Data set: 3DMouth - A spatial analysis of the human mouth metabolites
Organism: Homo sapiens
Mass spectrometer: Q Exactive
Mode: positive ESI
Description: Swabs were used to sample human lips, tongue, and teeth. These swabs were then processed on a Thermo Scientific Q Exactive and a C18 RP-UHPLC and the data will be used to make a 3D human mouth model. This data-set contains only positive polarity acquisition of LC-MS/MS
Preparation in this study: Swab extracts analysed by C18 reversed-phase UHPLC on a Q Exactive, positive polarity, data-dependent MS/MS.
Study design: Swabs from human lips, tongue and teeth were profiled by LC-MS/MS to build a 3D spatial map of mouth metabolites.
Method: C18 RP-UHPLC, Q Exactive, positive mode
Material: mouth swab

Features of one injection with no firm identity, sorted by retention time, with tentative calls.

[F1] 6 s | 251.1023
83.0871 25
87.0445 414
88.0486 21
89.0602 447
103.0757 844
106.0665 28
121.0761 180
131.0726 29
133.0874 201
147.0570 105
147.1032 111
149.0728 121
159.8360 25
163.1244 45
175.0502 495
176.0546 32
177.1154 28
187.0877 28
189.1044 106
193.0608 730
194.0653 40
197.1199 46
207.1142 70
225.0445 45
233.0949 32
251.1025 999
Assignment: Tentative composition C12H15N2O4+. The call may need more than this one scan.
Peak assignments: 87.0445 C4H7O2+; 89.0602 C4H9O2+; 103.0757 C5H11O2+; 121.0761 C7H9N2+; 163.1244 C10H15N2+ (C2O4 lost); 175.0502 C9H7N2O2+ (C3H8O2 lost); 193.0608 C9H9N2O3+ (C3H6O lost); 207.1142 C11H15N2O2+ (CO2 lost); 251.1025 C12H15N2O4+ precursor

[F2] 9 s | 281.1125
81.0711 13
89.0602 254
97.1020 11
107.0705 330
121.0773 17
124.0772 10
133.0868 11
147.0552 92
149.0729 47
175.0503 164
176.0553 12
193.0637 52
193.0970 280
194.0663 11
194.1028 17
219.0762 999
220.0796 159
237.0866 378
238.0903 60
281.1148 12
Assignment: Small ions: 107.0705 C4H11O3+, 89.0602 C4H9O2+. Possible markers: 89.0602 (polyethylene glycol unit). Formula candidates: C13H17N2O5+ (score 0.46, explains 80%).

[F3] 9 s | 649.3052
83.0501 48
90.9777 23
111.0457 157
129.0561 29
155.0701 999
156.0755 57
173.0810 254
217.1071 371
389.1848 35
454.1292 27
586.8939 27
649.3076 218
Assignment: Tentative composition C30H49O15+.
Peak assignments: 83.0501 C5H7O+; 173.0810 C8H13O4+; 217.1071 C10H17O5+; 649.3076 C30H49O15+ precursor
Candidates for C30H48O15 [M+H]+, with the chance of each: O=C1CCCCC(=O)OCCOCCOC(=O)CCCCC(=O)OCCOCCOC(=O)CCCCC(=O)OCCOCCO1 (in silico): 22%; not listed: 78%

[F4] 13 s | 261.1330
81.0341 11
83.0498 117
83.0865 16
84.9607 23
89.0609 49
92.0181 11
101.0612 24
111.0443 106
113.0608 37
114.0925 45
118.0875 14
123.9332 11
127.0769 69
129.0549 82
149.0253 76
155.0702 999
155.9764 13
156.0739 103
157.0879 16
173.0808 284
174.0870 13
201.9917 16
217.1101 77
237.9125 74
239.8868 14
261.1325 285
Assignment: Probably not a sample metabolite as such: magnesium adduct ion, MgC12H19N3O2+.

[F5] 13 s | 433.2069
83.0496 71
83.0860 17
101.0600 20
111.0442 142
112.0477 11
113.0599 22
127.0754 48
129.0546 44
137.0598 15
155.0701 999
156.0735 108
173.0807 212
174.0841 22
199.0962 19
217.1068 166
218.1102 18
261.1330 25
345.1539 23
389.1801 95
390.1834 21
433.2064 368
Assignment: Tentatively 1,4,7,14,17,20-hexaoxacyclohexacosane-8,13,21,26-tetrone, O=C1CCCCC(=O)OCCOCCOC(=O)CCCCC(=O)OCCOCCO1 (C20H32O10, [M+H]+). Class: Carboxylic acids and derivatives.
Peak assignments: 83.0496 C5H7O+; 111.0442 C6H7O2+; 127.0754 C7H11O2+; 129.0546 C6H9O3+; 173.0807 C8H13O4+; 217.1068 C10H17O5+; 389.1801 C18H29O9+ (C2H4O lost); 433.2064 C20H33O10+ precursor
Candidates for C20H32O10 [M+H]+, with the chance of each: 1,4,7,14,17,20-hexaoxacyclohexacosane-8,13,21,26-tetrone, O=C1CCCCC(=O)OCCOCCOC(=O)CCCCC(=O)OCCOCCO1: 67%; not listed: 33%

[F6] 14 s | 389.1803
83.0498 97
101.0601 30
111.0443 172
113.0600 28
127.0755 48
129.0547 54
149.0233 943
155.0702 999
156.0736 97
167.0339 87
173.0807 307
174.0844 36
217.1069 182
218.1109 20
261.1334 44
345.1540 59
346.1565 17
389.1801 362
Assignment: Tentatively 1,4,7,14,17-pentaoxacyclotricosane-8,13,18,23-tetrone, O=C1CCCCC(=O)OCCOC(=O)CCCCC(=O)OCCOCCO1 (C18H28O9, [M+H]+).
Peak assignments: 83.0498 C5H7O+; 111.0443 C6H7O2+; 127.0755 C7H11O2+; 129.0547 C6H9O3+; 149.0233 C8H5O3+; 167.0339 C8H7O4+; 173.0807 C8H13O4+; 217.1069 C10H17O5+; 261.1334 C12H21O6+; 345.1540 C16H25O8+ (C2H4O lost); 389.1801 C18H29O9+ precursor
Candidates for C18H28O9 [M+H]+, with the chance of each: 1,4,7,14,17-pentaoxacyclotricosane-8,13,18,23-tetrone, O=C1CCCCC(=O)OCCOC(=O)CCCCC(=O)OCCOCCO1: 65%; not listed: 35%

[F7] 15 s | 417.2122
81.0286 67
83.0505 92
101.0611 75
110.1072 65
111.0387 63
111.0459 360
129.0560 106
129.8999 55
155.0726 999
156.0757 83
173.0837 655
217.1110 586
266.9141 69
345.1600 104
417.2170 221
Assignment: Tentative composition C20H33O9+. A better scan would help confirm this. Some main peaks are unassigned, so the spectrum may be mixed.

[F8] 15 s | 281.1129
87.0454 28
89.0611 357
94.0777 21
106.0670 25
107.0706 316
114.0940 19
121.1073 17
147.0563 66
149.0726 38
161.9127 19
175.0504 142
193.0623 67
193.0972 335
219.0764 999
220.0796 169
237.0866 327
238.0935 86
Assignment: Tentative composition C13H17N2O5+. A better scan would help confirm this.
Peak assignments: 89.0611 C4H9O2+; 107.0706 C4H11O3+; 147.0563 C8H7N2O+; 175.0504 C9H7N2O2+; 193.0623 C9H9N2O3+ (C4H8O2 lost); 193.0972 C10H13N2O2+ (C3H4O3 lost); 219.0764 C11H11N2O3+ (C2H6O2 lost); 237.0866 C11H13N2O4+ (C2H4O lost)
Candidates for C13H18N2O6 [M+H-H2O]+, with the chance of each: Cc1ccc(NC(=O)OCCO)cc1NC(=O)OCCO: 18%; not listed: 82%

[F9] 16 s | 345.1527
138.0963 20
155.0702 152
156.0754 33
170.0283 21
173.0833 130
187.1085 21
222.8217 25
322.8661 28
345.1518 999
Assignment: The ion is C14H26NaO8+. Another ion of the same compound would help confirm this.

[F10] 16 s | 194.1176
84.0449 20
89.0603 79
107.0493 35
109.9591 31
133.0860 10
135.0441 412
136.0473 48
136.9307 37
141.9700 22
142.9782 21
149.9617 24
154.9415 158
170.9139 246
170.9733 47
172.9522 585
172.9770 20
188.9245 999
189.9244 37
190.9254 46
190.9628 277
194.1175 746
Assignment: The ion is C11H16NO2+. A better scan would help confirm this. Some main peaks are unassigned, so the spectrum may be mixed.

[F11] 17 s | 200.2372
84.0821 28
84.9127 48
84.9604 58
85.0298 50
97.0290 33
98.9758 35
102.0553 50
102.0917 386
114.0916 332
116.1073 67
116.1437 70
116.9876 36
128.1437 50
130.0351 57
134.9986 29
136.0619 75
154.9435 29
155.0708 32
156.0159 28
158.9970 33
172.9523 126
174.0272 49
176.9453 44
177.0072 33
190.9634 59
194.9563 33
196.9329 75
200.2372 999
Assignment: Tentative composition C13H30N+.

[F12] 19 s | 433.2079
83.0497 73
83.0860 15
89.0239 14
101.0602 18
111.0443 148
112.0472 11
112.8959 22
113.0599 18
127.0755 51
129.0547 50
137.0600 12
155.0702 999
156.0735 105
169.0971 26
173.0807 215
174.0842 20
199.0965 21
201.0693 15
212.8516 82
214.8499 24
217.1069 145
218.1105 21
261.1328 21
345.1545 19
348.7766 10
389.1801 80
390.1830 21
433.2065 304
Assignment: Tentatively 1,4,7,14,17,20-hexaoxacyclohexacosane-8,13,21,26-tetrone, O=C1CCCCC(=O)OCCOCCOC(=O)CCCCC(=O)OCCOCCO1 (C20H32O10, [M+H]+).
Peak assignments: 83.0497 C5H7O+; 111.0443 C6H7O2+; 127.0755 C7H11O2+; 129.0547 C6H9O3+; 173.0807 C8H13O4+; 217.1069 C10H17O5+; 389.1801 C18H29O9+ (C2H4O lost); 433.2065 C20H33O10+ precursor
Candidates for C20H32O10 [M+H]+, with the chance of each: 1,4,7,14,17,20-hexaoxacyclohexacosane-8,13,21,26-tetrone, O=C1CCCCC(=O)OCCOCCOC(=O)CCCCC(=O)OCCOCCO1: 67%; not listed: 33%

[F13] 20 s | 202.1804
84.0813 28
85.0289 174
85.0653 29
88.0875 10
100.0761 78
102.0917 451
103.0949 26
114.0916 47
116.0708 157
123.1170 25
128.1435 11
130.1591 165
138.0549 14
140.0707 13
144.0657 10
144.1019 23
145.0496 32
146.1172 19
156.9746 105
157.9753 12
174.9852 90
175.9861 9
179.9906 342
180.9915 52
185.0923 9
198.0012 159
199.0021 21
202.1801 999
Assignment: Tentatively 4-Hydroxy-1-(2-hydroxyethyl)-2,2,6,6-tetramethylpiperidine, CC1(C)CC(O)CC(C)(C)N1CCO (C11H23NO2, [M+H]+).
Peak assignments: 84.0813 C5H10N+; 85.0289 C4H5O2+; 85.0653 C5H9O+; 100.0761 C5H10NO+; 102.0917 C5H12NO+; 114.0916 C6H12NO+ (C5H12O lost); 116.0708 C5H10NO2+ (C6H14 lost); 123.1170 C9H15+ (C2H9NO2 lost); 130.1591 C8H20N+ (C3H4O2 lost); 144.1019 C7H14NO2+ (C4H10 lost); 146.1172 C7H16NO2+ (C4H8 lost); 202.1801 C11H24NO2+ precursor
Candidates for C11H23NO2 [M+H]+, with the chance of each: 4-Hydroxy-1-(2-hydroxyethyl)-2,2,6,6-tetramethylpiperidine, CC1(C)CC(O)CC(C)(C)N1CCO: 66%; not listed: 34%

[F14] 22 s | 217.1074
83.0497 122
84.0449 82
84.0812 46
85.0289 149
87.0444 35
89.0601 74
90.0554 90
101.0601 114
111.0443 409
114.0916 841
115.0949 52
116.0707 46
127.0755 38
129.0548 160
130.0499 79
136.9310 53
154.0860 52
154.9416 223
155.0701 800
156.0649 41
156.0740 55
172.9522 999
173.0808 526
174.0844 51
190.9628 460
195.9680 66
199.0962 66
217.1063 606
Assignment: Tentative composition C10H17O5+.

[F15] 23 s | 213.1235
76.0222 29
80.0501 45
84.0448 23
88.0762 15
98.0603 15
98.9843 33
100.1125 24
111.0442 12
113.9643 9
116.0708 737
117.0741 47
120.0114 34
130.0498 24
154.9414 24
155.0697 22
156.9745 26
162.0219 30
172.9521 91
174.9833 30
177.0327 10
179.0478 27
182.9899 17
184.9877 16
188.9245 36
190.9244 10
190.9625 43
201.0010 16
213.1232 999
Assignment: Ion C10H17N2O3+, likely [M+H]+ of C10H16N2O3; structure open. Class: Carboxylic acids and derivatives.
Peak assignments: 80.0501 C5H6N+; 116.0708 C5H10NO2+ (C5H7NO lost); 213.1232 C10H17N2O3+ precursor

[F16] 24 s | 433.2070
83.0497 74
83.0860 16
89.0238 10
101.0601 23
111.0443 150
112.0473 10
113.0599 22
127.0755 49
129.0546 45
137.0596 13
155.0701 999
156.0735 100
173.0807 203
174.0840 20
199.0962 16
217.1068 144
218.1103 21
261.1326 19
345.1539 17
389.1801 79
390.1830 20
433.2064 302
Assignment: Tentatively 1,4,7,14,17,20-hexaoxacyclohexacosane-8,13,21,26-tetrone, O=C1CCCCC(=O)OCCOCCOC(=O)CCCCC(=O)OCCOCCO1 (C20H32O10, [M+H]+).
Peak assignments: 83.0497 C5H7O+; 111.0443 C6H7O2+; 127.0755 C7H11O2+; 129.0546 C6H9O3+; 173.0807 C8H13O4+; 217.1068 C10H17O5+; 389.1801 C18H29O9+ (C2H4O lost); 433.2064 C20H33O10+ precursor
Candidates for C20H32O10 [M+H]+, with the chance of each: 1,4,7,14,17,20-hexaoxacyclohexacosane-8,13,21,26-tetrone, O=C1CCCCC(=O)OCCOCCOC(=O)CCCCC(=O)OCCOCCO1: 67%; not listed: 33%

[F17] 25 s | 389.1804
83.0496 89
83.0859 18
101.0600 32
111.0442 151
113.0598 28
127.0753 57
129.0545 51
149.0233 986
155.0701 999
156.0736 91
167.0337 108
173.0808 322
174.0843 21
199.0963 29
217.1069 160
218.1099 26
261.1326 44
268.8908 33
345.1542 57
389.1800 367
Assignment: Tentatively NCC(=O)N1CCCC1C(=O)N1CCCC1C(=O)N1CCCC1C(=O)O or a related isomer (C17H26N4O5, [M+Na]+). Another ion of the same compound would help confirm this.
Peak assignments: 83.0496 C5H7O+; 111.0442 C6H7O2+; 127.0753 C7H11O2+; 129.0545 C6H9O3+; 149.0233 C8H5O3+; 261.1326 C11H18N4NaO2+; 345.1542 C15H22N4NaO4+ (C2H4O lost); 389.1800 C17H26N4NaO5+ precursor

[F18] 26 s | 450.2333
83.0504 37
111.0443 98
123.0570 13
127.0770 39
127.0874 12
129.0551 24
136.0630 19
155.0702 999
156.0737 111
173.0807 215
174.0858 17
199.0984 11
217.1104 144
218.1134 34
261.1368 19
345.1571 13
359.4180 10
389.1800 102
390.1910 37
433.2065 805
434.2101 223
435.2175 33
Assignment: [M+NH4]+ of C20H32O10, probably 1,4,7,14,17,20-hexaoxacyclohexacosane-8,13,21,26-tetrone, O=C1CCCCC(=O)OCCOCCOC(=O)CCCCC(=O)OCCOCCO1.
Peak assignments: 111.0443 C6H7O2+; 173.0807 C8H13O4+; 217.1104 C13H15NO2+•; 389.1800 C18H29O9+ (C2H7NO lost); 433.2065 C20H33O10+ (NH3 lost)
Candidates for C20H32O10 [M+NH4]+, with the chance of each: 1,4,7,14,17,20-hexaoxacyclohexacosane-8,13,21,26-tetrone, O=C1CCCCC(=O)OCCOCCOC(=O)CCCCC(=O)OCCOCCO1: 74%; not listed: 26%

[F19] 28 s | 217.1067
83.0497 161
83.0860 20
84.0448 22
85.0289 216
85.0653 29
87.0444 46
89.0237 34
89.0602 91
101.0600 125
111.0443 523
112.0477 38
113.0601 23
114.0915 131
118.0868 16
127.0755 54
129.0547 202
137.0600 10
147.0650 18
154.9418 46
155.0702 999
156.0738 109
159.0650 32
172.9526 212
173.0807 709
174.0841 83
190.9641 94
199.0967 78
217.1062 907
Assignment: Tentatively Lactone G (AA-DEG), O=C1CCCCC(=O)OCCOCCO1 (C10H16O5, [M+H]+).
Peak assignments: 83.0497 C5H7O+; 85.0289 C4H5O2+; 87.0444 C4H7O2+; 89.0602 C4H9O2+; 101.0600 C5H9O2+; 111.0443 C6H7O2+; 127.0755 C7H11O2+ (C3H6O3 lost); 129.0547 C6H9O3+ (C4H8O2 lost); 173.0807 C8H13O4+ (C2H4O lost); 199.0967 C10H15O4+ (H2O lost); 217.1062 C10H17O5+ precursor
Candidates for C10H16O5 [M+H]+, with the chance of each: Lactone G (AA-DEG), O=C1CCCCC(=O)OCCOCCO1: 61%; not listed: 39%
